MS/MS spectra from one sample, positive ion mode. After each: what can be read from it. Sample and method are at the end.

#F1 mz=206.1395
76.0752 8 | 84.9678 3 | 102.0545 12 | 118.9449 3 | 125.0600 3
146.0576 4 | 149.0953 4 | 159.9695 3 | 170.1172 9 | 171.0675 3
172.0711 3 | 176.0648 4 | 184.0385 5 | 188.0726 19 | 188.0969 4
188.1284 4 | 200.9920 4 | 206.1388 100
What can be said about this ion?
Losses from the precursor: H2O to 188.1284. Best ion formula, uncertain: C9H20NO4+. RT 60 s.

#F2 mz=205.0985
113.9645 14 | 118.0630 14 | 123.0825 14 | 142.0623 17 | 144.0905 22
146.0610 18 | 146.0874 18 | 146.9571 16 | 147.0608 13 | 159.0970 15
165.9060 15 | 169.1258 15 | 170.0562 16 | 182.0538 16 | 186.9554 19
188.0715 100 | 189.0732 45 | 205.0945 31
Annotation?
Losses from the precursor: NH3 to 188.0715. Best ion formula, uncertain: C11H13N2O2+. Some main peaks are unassigned, so the spectrum may be mixed. RT 100 s.

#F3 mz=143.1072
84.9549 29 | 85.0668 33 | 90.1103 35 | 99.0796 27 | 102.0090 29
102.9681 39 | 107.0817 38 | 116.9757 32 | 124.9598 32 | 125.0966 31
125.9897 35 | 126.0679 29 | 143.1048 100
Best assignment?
Losses from the precursor: H2O to 125.0966. Peaks explained: 125.0966 C8H13O+, 99.0796 C6H11O+. Best ion formula, uncertain: C8H15O2+. Some main peaks are unassigned, so the spectrum may be mixed. RT 109 s.

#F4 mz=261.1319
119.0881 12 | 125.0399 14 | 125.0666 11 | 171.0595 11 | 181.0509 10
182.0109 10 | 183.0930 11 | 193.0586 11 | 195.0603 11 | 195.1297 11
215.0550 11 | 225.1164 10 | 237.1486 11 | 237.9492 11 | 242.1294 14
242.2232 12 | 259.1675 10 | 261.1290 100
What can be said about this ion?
Best ion formula, uncertain: C10H22NaO6+. Another ion of the same compound would help confirm this. Some main peaks are unassigned, so the spectrum may be mixed. RT 115 s.

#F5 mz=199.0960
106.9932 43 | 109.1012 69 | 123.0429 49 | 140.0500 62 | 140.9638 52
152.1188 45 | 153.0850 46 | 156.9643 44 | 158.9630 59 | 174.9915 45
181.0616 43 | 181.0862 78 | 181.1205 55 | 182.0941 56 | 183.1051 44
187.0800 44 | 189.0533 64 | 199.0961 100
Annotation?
Losses from the precursor: H2O to 181.0862. Peaks explained: 181.0862 C10H13O3+, 123.0429 C7H7O2+, 109.1012 C8H13+. Best ion formula, uncertain: C10H15O4+. Some main peaks are unassigned, so the spectrum may be mixed. RT 119 s.

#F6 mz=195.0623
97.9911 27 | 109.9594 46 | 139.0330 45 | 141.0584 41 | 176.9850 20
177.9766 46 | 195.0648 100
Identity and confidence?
Best ion formula, uncertain: C8H12NaO4+. Another ion of the same compound would help confirm this. Some main peaks are unassigned, so the spectrum may be mixed. RT 120 s.

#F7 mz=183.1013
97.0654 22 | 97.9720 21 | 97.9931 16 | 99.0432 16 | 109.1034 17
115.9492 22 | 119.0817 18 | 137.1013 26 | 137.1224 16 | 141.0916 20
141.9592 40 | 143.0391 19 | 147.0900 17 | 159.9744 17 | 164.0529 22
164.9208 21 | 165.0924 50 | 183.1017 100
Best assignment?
Losses from the precursor: H2O to 165.0924, C2H2O to 141.0916. The ion is C10H15O3+. Some main peaks are unassigned, so the spectrum may be mixed. RT 122 s.

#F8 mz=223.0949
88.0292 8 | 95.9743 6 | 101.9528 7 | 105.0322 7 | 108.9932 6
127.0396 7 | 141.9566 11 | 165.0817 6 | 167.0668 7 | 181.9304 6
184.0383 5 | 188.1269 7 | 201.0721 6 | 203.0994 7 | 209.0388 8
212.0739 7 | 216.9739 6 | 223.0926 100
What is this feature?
Best ion formula, uncertain: C10H16NaO4+. Another ion of the same compound would help confirm this. RT 125 s.

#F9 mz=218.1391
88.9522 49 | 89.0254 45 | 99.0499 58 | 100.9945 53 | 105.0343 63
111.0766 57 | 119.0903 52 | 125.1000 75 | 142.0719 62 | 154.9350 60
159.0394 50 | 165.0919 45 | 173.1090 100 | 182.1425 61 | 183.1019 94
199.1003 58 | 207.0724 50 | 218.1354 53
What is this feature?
Losses from the precursor: H2O + NH3 to 183.1019. Best ion formula, uncertain: C10H20NO4+. This scan alone may not settle the call. Some main peaks are unassigned, so the spectrum may be mixed. RT 126 s.

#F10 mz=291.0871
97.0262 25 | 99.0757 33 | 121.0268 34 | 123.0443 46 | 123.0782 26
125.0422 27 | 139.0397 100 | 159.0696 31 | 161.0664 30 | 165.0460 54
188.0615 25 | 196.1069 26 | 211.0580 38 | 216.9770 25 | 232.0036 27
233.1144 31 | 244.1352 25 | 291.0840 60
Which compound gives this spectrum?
Best ion formula, uncertain: C15H15O6+. This scan alone may not settle the call. Some main peaks are unassigned, so the spectrum may be mixed. RT 131 s.

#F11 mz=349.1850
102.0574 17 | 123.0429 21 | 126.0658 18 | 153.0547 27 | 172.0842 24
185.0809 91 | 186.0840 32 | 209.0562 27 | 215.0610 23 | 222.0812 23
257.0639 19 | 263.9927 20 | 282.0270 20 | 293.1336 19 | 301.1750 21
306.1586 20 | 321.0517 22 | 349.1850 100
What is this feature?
Best ion formula, uncertain: C14H30NaO8+. Another ion of the same compound would help confirm this. Some main peaks are unassigned, so the spectrum may be mixed. RT 131 s.

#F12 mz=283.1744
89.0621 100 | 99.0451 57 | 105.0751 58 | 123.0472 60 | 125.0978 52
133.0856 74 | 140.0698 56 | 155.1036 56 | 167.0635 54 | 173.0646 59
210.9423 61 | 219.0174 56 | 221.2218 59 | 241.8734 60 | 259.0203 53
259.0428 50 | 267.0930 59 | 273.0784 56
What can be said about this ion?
Best ion formula, uncertain: C12H27O7+. This scan alone may not settle the call. Some main peaks are unassigned, so the spectrum may be mixed. RT 133 s.

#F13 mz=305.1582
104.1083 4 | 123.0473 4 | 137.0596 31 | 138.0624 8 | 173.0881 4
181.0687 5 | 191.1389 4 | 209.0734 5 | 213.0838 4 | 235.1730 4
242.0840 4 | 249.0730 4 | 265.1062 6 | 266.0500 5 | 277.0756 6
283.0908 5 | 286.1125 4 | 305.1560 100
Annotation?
Best ion formula, uncertain: C12H26NaO7+. Another ion of the same compound would help confirm this. RT 134 s.

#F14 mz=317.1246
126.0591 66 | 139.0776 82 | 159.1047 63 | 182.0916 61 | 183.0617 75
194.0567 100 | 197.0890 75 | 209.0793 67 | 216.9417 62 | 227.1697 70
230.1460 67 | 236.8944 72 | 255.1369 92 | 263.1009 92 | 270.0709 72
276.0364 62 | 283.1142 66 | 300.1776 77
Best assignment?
Best ion formula, uncertain: C14H21O8+. This scan alone may not settle the call. Some main peaks are unassigned, so the spectrum may be mixed. RT 135 s.

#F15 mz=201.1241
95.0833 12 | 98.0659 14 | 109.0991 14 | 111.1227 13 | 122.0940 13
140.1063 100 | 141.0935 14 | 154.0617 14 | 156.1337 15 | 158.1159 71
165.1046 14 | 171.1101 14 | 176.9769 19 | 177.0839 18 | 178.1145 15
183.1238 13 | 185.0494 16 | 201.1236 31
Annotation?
Losses from the precursor: 2 H2O to 165.1046. The ion is C9H17N2O3+. This scan alone may not settle the call. RT 138 s.

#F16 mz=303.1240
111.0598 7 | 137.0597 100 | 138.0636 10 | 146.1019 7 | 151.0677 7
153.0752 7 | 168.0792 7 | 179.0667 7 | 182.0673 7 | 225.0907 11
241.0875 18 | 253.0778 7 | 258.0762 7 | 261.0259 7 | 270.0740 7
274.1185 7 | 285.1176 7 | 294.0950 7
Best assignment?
Assigned ions: 241.0875 C15H13O3+, 225.0907 C15H13O2+, 153.0752 C5H13O5+, 137.0597 C8H9O2+. Best ion formula, uncertain: C17H19O5+. Confidence 0.80. RT 139 s.

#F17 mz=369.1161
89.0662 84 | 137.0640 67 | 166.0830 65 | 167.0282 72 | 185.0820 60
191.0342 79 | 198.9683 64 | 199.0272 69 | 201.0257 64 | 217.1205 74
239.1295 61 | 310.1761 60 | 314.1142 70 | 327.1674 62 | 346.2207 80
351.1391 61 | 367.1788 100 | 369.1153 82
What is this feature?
Best ion formula, uncertain: C15H22NaO9+. Another ion of the same compound would help confirm this. Some main peaks are unassigned, so the spectrum may be mixed. RT 139 s.

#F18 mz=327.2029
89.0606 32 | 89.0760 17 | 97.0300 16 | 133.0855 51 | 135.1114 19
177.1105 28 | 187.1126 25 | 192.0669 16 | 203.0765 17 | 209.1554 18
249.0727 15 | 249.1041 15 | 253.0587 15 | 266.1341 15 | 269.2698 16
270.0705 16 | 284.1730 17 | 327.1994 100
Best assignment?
heptaethylene glycol, OCCOCCOCCOCCOCCOCCOCCO; C14H30O8, [M+H]+. No standard was run. Some main peaks are unassigned, so the spectrum may be mixed. RT 142 s.

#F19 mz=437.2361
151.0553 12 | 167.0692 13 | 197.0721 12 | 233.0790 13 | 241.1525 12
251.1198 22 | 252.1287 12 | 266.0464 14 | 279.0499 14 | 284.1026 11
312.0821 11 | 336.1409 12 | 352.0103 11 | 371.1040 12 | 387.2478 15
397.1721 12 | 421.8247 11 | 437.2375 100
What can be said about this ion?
Best ion formula, uncertain: C18H38NaO10+. Another ion of the same compound would help confirm this. Some main peaks are unassigned, so the spectrum may be mixed. RT 142 s.

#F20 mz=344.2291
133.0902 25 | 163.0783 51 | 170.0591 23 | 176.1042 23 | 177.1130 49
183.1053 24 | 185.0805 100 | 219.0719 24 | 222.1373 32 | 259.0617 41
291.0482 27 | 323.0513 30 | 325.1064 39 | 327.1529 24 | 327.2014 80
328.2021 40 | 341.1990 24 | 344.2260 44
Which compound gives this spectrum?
Losses from the precursor: NH3 to 327.2014. Best ion formula, uncertain: C14H34NO8+. This scan alone may not settle the call. Some main peaks are unassigned, so the spectrum may be mixed. RT 143 s.

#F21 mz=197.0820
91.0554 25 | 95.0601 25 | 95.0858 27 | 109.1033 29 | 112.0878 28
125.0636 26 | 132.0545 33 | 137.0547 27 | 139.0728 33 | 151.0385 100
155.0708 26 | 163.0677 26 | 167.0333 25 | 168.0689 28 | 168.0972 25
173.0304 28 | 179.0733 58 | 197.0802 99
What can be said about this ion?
Losses from the precursor: H2O to 179.0733, C2H2O to 155.0708. Best ion formula, uncertain: C10H13O4+. RT 144 s.

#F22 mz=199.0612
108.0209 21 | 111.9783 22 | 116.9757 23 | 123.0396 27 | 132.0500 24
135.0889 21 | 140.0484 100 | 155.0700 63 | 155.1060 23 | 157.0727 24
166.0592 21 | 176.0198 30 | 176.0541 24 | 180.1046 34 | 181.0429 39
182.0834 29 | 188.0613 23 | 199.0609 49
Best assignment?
Tentatively Syringic acid, COc1cc(C(=O)O)cc(OC)c1O (C9H10O5, [M+H]+). Some main peaks are unassigned, so the spectrum may be mixed. RT 149 s.

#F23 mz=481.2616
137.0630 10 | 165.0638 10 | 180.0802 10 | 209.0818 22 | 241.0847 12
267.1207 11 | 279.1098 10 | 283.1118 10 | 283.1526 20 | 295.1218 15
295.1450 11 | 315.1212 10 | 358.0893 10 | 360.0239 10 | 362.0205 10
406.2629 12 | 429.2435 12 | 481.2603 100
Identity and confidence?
Best ion formula, uncertain: C20H42NaO11+. Another ion of the same compound would help confirm this. RT 149 s.

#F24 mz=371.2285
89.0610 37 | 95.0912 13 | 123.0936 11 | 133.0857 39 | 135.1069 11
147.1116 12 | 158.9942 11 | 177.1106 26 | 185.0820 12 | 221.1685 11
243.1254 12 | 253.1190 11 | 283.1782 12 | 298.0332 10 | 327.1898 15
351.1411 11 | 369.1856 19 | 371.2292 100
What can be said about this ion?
Best ion formula, uncertain: C16H35O9+. This scan alone may not settle the call. RT 150 s.

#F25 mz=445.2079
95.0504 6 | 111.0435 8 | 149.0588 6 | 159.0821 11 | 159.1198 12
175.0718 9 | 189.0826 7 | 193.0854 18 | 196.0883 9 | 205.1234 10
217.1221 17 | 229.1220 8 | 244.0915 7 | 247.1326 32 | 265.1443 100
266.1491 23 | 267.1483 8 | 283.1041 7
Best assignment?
Losses from the precursor: C6H12O6 to 265.1443. [M+H]+ of C21H32O10; a weak lead is dihydrophaseic acid 4-O-glucoside, CC(C=CC1(O)C2(C)COC1(C)CC(OC1OC(CO)C(O)C(O)C1O)C2)=CC(=O)O or something close to it. Likely class: Prenol lipids. Confidence 0.66. RT 151 s.
Possible structures for C21H32O10 [M+H]+ (probability): 0.66 dihydrophaseic acid 4-O-glucoside, CC(C=CC1(O)C2(C)COC1(C)CC(OC1OC(CO)C(O)C(O)C1O)C2)=CC(=O)O; 0.09 CC1C2(OC3OC(CO)C(O)C(O)C3O)CC34CC(=O)OC3(CC(O)C4C)C1(C)CO2; 0.25 not listed

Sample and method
Species: Homo sapiens
Acquired on: maXis
Study design: Molecular traces left on hands and phones were sampled from volunteers, repeated 4 months after a first collection. The study asks how stable personal skin and lifestyle chemistry is on hands and phones over time.
Method: maXis Impact, ESI positive
Material: phone surface swab
Extract: ethanol-water (1:1)
Time: 4 months after first collection (Time2)
Dataset: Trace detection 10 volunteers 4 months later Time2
